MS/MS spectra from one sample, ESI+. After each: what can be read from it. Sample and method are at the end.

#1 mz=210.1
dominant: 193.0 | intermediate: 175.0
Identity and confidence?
Likely inorganic or metal-containing ion. A better scan would help confirm this. Retention 480 s. Collision energy 35.

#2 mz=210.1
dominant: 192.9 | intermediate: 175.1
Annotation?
Likely inorganic or metal-containing ion. A better scan would help confirm this. Retention 476 s. Collision energy 35.

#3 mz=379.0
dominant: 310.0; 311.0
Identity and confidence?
Likely inorganic or metal-containing ion. A better scan would help confirm this. Retention 554 s. Collision energy 35.

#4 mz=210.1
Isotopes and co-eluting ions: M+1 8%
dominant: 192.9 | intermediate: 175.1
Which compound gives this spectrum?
Likely inorganic or metal-containing ion. A better scan would help confirm this. Retention 493 s. Collision energy 35.

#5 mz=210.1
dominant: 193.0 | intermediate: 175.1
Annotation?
Likely inorganic or metal-containing ion. A better scan would help confirm this. Retention 473 s. Collision energy 35.

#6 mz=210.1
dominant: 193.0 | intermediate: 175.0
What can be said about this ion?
Likely inorganic or metal-containing ion. A better scan would help confirm this. Retention 489 s. Collision energy 35.

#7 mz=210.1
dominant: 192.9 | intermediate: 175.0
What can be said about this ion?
Likely inorganic or metal-containing ion. A better scan would help confirm this. Retention 488 s. Collision energy 35.

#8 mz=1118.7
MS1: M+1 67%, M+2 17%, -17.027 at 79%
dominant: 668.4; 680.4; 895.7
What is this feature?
Best ion formula, uncertain: C60H96N9O11+. Another ion of the same compound would help confirm this. Retention 546 s. Collision energy 35.

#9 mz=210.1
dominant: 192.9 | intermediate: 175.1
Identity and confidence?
Likely inorganic or metal-containing ion. A better scan would help confirm this. Retention 474 s. Collision energy 35.

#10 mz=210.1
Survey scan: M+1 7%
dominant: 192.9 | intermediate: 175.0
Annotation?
Likely inorganic or metal-containing ion. A better scan would help confirm this. Retention 484 s. Collision energy 35.

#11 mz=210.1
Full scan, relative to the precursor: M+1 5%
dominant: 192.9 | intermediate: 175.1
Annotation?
Likely inorganic or metal-containing ion. A better scan would help confirm this. Retention 486 s. Collision energy 35.

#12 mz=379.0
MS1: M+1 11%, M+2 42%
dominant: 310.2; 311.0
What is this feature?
Likely inorganic or metal-containing ion. A better scan would help confirm this. Retention 547 s. Collision energy 35.

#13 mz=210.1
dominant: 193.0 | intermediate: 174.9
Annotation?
Likely inorganic or metal-containing ion. A better scan would help confirm this. Retention 478 s. Collision energy 35.

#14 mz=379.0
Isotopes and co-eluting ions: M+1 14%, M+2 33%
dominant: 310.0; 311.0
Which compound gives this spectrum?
Likely inorganic or metal-containing ion. A better scan would help confirm this. Retention 550 s. Collision energy 35.

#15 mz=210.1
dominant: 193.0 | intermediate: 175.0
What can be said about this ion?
Likely inorganic or metal-containing ion. A better scan would help confirm this. Retention 491 s. Collision energy 35.

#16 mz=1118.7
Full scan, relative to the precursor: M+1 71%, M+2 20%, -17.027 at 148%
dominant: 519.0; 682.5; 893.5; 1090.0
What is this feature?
Best ion formula, uncertain: C60H96N9O11+. Another ion of the same compound would help confirm this. Retention 475 s. Collision energy 35.

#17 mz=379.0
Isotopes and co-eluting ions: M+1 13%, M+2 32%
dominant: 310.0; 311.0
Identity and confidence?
Likely inorganic or metal-containing ion. A better scan would help confirm this. Retention 544 s. Collision energy 35.

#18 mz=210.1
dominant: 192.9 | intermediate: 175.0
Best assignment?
Likely inorganic or metal-containing ion. A better scan would help confirm this. Retention 482 s. Collision energy 35.

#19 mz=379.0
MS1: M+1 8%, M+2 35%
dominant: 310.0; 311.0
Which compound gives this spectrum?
Likely inorganic or metal-containing ion. A better scan would help confirm this. Retention 541 s. Collision energy 35.

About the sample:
Study organism: Brassica oleracea var. capitata
Instrument: LTQ-FT (Thermo Fisher Scientific)
This injection: tissue: leaf; organism: Brassica oleracea var. capitata; cultivar: Satsukiou
Project: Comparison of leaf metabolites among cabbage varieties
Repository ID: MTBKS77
